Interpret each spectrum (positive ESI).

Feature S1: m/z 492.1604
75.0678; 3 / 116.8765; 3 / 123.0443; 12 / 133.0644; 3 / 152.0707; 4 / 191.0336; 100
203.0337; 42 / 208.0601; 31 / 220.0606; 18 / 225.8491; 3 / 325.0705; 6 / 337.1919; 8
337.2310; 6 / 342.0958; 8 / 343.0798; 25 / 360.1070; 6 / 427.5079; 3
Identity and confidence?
Tentative formulas, best first: C22H26N3O10+ (score 0.63, explains 80%). The first would be C22H25N3O10 as [M+H]+. Assuming C22H26N3O10+: fragments: 325.0705 C18H13O6+, 220.0606 C11H10NO4+, 208.0601 C10H10NO4+, 203.0337 C11H7O4+, 191.0336 C10H7O4+, 152.0707 C8H10NO2+, 123.0443 C7H7O2+. Elutes at 2.4 min.

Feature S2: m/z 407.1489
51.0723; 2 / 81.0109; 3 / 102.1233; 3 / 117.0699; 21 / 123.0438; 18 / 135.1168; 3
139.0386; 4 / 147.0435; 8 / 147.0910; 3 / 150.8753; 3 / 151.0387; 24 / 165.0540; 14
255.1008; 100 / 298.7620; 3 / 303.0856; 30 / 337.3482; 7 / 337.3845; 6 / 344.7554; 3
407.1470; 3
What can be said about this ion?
Ion formula probably C24H23O6+. Confidence 0.74. Elutes at 5.0 min.
Peak formulas, by exact mass: m/z 117.0699 C9H9+ | m/z 123.0438 C7H7O2+ | m/z 139.0386 C7H7O3+ | m/z 147.0435 C9H7O2+ | m/z 151.0387 C8H7O3+ | m/z 165.0540 C9H9O3+ | m/z 255.1008 C16H15O3+ | m/z 303.0856 C16H15O6+ | m/z 407.1470 C24H23O6+ precursor
Candidates for C24H22O6 [M+H]+, with the chance of each: 13% Oc1ccc(C2Oc3c(CC=Cc4ccccc4)c(O)cc(O)c3CC2O)cc1O | 87% none of these

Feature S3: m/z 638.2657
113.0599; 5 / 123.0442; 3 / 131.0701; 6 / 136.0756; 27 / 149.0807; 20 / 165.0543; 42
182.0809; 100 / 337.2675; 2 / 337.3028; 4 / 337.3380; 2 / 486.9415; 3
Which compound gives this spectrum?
Fragments with one fitting formula: 149.0807 C6H13O4+, 136.0756 C8H10NO+, 131.0701 C6H11O3+, 113.0599 C6H9O2+. Elutes at 2.3 min.

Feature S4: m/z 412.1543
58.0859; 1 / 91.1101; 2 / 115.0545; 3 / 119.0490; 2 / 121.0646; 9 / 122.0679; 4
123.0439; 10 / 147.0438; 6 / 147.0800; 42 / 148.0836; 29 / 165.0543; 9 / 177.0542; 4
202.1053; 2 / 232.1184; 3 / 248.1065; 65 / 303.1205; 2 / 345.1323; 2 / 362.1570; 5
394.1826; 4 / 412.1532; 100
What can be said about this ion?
Fragments with one fitting formula: 123.0439 C7H7O2+, 121.0646 C8H9O+. Elutes at 5.1 min.

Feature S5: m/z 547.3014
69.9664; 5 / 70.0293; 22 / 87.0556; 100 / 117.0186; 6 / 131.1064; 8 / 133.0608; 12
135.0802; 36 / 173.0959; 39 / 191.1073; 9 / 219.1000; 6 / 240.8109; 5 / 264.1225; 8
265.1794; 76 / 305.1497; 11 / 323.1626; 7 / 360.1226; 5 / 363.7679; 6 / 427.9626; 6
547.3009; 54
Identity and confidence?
Fragments with one fitting formula: 173.0959 C12H13O+, 135.0802 C9H11O+, 131.1064 C7H15O2+, 117.0186 C4H5O4+, 87.0556 C3H7N2O+, 70.0293 C3H4NO+. Elutes at 6.1 min.

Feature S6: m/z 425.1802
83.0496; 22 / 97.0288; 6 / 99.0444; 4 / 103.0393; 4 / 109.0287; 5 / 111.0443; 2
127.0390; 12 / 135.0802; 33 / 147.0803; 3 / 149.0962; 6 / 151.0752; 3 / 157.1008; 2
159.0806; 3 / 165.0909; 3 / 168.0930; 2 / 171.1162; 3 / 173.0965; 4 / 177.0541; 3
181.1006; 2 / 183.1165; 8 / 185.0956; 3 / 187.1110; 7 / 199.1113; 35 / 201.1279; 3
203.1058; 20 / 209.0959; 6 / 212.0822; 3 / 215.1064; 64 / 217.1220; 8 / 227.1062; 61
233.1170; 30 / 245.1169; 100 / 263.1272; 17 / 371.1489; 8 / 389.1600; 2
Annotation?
Tentatively CC(C=CC1(O)C(C)=CC(=O)CC1(C)COC(=O)CC(C)(O)CC(=O)O)=CC(=O)O or a related isomer (C21H28O9, [M+H]+). Confidence 0.51. Elutes at 5.2 min.
Peak formulas, by exact mass: m/z 83.0496 C5H7O+ | m/z 97.0288 C5H5O2+ | m/z 99.0444 C5H7O2+ | m/z 109.0287 C6H5O2+ | m/z 127.0390 C6H7O3+ | m/z 135.0802 C9H11O+ | m/z 149.0962 C10H13O+ | m/z 183.1165 C14H15+ | m/z 187.1110 C13H15O+ | m/z 199.1113 C14H15O+ | m/z 209.0959 C15H13O+ | m/z 215.1064 C14H15O2+ | m/z 217.1220 C14H17O2+ | m/z 227.1062 C15H15O2+ | m/z 233.1170 C14H17O3+ | m/z 245.1169 C15H17O3+ | m/z 263.1272 C15H19O4+ | m/z 371.1489 C21H23O6+
Candidates for C21H28O9 [M+H]+, with the chance of each: 34% CC(C=CC1(O)C(C)=CC(=O)CC1(C)COC(=O)CC(C)(O)CC(=O)O)=CC(=O)O | 10% CC(C=CC1(O)C(C)=CC(=O)CC1(C)CO)=CC(=O)OC(C)(CC(=O)O)CC(=O)O | 56% none of these

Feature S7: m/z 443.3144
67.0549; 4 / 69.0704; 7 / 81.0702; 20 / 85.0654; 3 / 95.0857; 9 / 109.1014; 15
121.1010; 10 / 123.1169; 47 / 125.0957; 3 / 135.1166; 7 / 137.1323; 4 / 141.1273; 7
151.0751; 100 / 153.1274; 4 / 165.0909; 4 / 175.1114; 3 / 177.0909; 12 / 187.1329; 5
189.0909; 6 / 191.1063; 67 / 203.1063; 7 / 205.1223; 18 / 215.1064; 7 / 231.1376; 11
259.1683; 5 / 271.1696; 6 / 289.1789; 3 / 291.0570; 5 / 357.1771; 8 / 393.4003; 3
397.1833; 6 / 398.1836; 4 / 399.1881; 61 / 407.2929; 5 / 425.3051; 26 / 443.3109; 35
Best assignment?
Tentatively COc1cc(C)c2c(c1)CCC(C)(CCC=C(C)CCC=C(C)CCCC(C)C(=O)O)O2 or a related isomer (C28H42O4, [M+H]+). Confidence 0.52. Elutes at 5.2 min.
Peak formulas, by exact mass: m/z 69.0704 C5H9+ | m/z 81.0702 C6H9+ | m/z 95.0857 C7H11+ | m/z 109.1014 C8H13+ | m/z 121.1010 C9H13+ | m/z 123.1169 C9H15+ | m/z 135.1166 C10H15+ | m/z 137.1323 C10H17+ | m/z 141.1273 C9H17O+ | m/z 151.0751 C9H11O2+ | m/z 153.1274 C10H17O+ | m/z 177.0909 C11H13O2+ | m/z 187.1329 C10H19O3+ | m/z 189.0909 C12H13O2+ | m/z 191.1063 C12H15O2+ | m/z 203.1063 C13H15O2+ | m/z 205.1223 C13H17O2+ | m/z 215.1064 C14H15O2+ | m/z 231.1376 C15H19O2+ | m/z 271.1696 C18H23O2+ | m/z 425.3051 C28H41O3+ | m/z 443.3109 C28H43O4+ precursor
Candidates for C28H42O4 [M+H]+, with the chance of each: 14% CC(=CCCC1(C)CCc2c(C)c(O)cc(C)c2O1)CCC=C(C)CCCC(C)C(=O)O | 10% CC(=CCCC1(C)CCc2cc(O)c(C)c(C)c2O1)CCC=C(C)CCCC(C)C(=O)O (in silico) | 8% COC(=O)C(C)CCCC(C)=CCCC(C)=CCCC1(C)CCc2cc(O)cc(C)c2O1 | 7% COc1cc(C)c2c(c1)CCC(C)(CCC=C(C)CCC=C(C)CCCC(C)C(=O)O)O2 | 61% none of these

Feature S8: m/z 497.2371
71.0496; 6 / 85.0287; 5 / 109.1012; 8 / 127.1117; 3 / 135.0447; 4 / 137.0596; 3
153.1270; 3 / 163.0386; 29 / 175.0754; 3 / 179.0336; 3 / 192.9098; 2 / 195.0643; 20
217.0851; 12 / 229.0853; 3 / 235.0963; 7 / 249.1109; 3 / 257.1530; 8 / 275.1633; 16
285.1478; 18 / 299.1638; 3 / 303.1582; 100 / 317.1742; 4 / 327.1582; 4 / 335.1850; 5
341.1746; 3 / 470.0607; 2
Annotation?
Ion formula probably C25H37O10+. Elutes at 4.4 min.

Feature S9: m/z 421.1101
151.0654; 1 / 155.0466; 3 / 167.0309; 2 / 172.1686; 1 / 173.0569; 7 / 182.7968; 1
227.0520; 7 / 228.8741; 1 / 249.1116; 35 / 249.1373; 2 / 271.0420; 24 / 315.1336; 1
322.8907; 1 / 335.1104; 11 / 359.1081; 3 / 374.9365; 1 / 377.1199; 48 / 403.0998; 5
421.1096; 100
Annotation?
C18H22NaO10+; most likely C18H22O10 as [M+Na]+. No structure assigned. Confidence 0.91. Elutes at 4.5 min.
Peak formulas, by exact mass: m/z 155.0466 C9H8NaO+ | m/z 173.0569 C9H10NaO2+ | m/z 227.0520 C8H12NaO6+ | m/z 249.1116 C14H17O4+ | m/z 271.0420 C9H12NaO8+ | m/z 335.1104 C15H20NaO7+ | m/z 403.0998 C18H20NaO9+ | m/z 421.1096 C18H22NaO10+ precursor

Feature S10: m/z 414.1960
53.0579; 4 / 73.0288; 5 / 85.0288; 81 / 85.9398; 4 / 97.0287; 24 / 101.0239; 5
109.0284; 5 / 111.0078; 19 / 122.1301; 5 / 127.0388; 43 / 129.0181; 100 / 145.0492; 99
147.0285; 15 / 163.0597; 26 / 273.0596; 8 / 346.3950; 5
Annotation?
Ion formula probably C16H32NO11+. Confidence 0.65. Elutes at 4.2 min.
Peak formulas, by exact mass: m/z 73.0288 C3H5O2+ | m/z 85.0288 C4H5O2+ | m/z 97.0287 C5H5O2+ | m/z 101.0239 C4H5O3+ | m/z 109.0284 C6H5O2+ | m/z 111.0078 C5H3O3+ | m/z 127.0388 C6H7O3+ | m/z 129.0181 C5H5O4+ | m/z 145.0492 C6H9O4+ | m/z 147.0285 C5H7O5+ | m/z 163.0597 C6H11O5+

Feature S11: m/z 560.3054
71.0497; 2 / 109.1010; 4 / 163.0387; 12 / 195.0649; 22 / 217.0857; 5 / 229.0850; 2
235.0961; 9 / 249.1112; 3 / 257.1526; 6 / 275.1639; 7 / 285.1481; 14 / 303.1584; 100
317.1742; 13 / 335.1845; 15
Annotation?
C27H46NO11+; most likely C27H42O11 as [M+NH4]+. No structure assigned. This scan alone may not settle the call. Confidence 0.89. Elutes at 4.4 min.
Peak formulas, by exact mass: m/z 109.1010 C8H13+ | m/z 163.0387 C9H7O3+ | m/z 195.0649 C10H11O4+ | m/z 217.0857 C13H13O3+ | m/z 235.0961 C13H15O4+ | m/z 275.1639 C17H23O3+ | m/z 285.1481 C18H21O3+ | m/z 303.1584 C18H23O4+

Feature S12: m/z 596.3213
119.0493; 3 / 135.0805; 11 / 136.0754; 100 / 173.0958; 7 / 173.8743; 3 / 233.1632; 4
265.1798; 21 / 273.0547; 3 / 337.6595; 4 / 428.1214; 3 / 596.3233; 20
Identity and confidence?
Tentative formulas, best first: C34H46NO8+ (score 0.78, explains 77%). The first would be C34H45NO8 as [M+H]+. Assuming C34H46NO8+: peaks explained: 265.1798 C16H25O3+, 173.0958 C12H13O+, 136.0754 C8H10NO+, 135.0805 C9H11O+. Elutes at 6.4 min.

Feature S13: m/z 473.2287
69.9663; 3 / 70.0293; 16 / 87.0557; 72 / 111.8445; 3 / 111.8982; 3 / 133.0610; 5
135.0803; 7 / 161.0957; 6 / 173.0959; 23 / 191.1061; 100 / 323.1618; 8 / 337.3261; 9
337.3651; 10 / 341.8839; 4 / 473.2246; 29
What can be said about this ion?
Fragments with one fitting formula: 173.0959 C12H13O+, 135.0803 C9H11O+, 87.0557 C3H7N2O+, 70.0293 C3H4NO+. Elutes at 5.6 min.

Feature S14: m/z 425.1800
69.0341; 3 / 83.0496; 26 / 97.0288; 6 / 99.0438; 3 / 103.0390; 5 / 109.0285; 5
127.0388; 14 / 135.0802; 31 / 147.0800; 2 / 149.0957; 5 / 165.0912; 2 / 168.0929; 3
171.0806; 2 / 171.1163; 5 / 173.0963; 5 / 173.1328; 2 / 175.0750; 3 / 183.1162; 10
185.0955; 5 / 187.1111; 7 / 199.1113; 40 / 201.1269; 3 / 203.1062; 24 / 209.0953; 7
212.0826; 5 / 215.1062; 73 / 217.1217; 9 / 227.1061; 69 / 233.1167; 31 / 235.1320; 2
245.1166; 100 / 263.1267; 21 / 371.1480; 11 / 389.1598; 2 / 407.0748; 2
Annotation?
Tentatively CC(C=CC1(O)C(C)=CC(=O)CC1(C)COC(=O)CC(C)(O)CC(=O)O)=CC(=O)O or a related isomer (C21H28O9, [M+H]+). Class: Prenol lipids. Confidence 0.51. Elutes at 4.3 min.
Peak formulas, by exact mass: m/z 83.0496 C5H7O+ | m/z 97.0288 C5H5O2+ | m/z 103.0390 C4H7O3+ | m/z 109.0285 C6H5O2+ | m/z 127.0388 C6H7O3+ | m/z 135.0802 C9H11O+ | m/z 149.0957 C10H13O+ | m/z 171.1163 C13H15+ | m/z 173.0963 C12H13O+ | m/z 183.1162 C14H15+ | m/z 185.0955 C13H13O+ | m/z 187.1111 C13H15O+ | m/z 199.1113 C14H15O+ | m/z 203.1062 C13H15O2+ | m/z 215.1062 C14H15O2+ | m/z 217.1217 C14H17O2+ | m/z 227.1061 C15H15O2+ | m/z 233.1167 C14H17O3+ | m/z 245.1166 C15H17O3+
Candidates for C21H28O9 [M+H]+, with the chance of each: 26% CC(C=CC1(O)C(C)=CC(=O)CC1(C)COC(=O)CC(C)(O)CC(=O)O)=CC(=O)O | 10% CC(C=CC1(O)C(C)=CC(=O)CC1(C)CO)=CC(=O)OC(C)(CC(=O)O)CC(=O)O | 64% none of these

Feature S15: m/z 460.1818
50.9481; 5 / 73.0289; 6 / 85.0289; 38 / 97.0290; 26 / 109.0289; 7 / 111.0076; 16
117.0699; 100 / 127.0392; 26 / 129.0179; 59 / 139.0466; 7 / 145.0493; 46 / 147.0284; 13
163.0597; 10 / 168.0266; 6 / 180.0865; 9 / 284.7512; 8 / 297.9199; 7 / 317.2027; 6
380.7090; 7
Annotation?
Ion formula probably C20H30NO11+. This scan alone may not settle the call. Confidence 0.69. Elutes at 5.0 min.
Peak formulas, by exact mass: m/z 73.0289 C3H5O2+ | m/z 85.0289 C4H5O2+ | m/z 97.0290 C5H5O2+ | m/z 109.0289 C6H5O2+ | m/z 111.0076 C5H3O3+ | m/z 117.0699 C9H9+ | m/z 127.0392 C6H7O3+ | m/z 129.0179 C5H5O4+ | m/z 145.0493 C6H9O4+ | m/z 147.0284 C5H7O5+ | m/z 163.0597 C6H11O5+ | m/z 180.0865 C6H14NO5+

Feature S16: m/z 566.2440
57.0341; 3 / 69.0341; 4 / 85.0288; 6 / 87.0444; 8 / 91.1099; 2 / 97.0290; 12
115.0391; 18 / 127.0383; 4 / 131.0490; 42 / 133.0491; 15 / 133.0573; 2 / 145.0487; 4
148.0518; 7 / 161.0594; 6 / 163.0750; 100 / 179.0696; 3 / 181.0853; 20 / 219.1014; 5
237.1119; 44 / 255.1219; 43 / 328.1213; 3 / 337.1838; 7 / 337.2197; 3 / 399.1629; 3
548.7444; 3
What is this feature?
C24H40NO14+; most likely C24H36O14 as [M+NH4]+. No structure assigned. Confidence 0.78. Elutes at 3.5 min.
Peak formulas, by exact mass: m/z 69.0341 C4H5O+ | m/z 85.0288 C4H5O2+ | m/z 87.0444 C4H7O2+ | m/z 97.0290 C5H5O2+ | m/z 115.0391 C5H7O3+ | m/z 131.0490 C9H7O+ | m/z 133.0491 C5H9O4+ | m/z 161.0594 C10H9O2+ | m/z 163.0750 C10H11O2+ | m/z 181.0853 C10H13O3+ | m/z 219.1014 C13H15O3+ | m/z 237.1119 C13H17O4+

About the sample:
Species: Cinnamomum verum
MS platform: Orbitrap Fusion
Sample: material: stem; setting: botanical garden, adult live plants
Data set: UM Matthaei botanical garden & Herbarium
Tags: Plant peptides
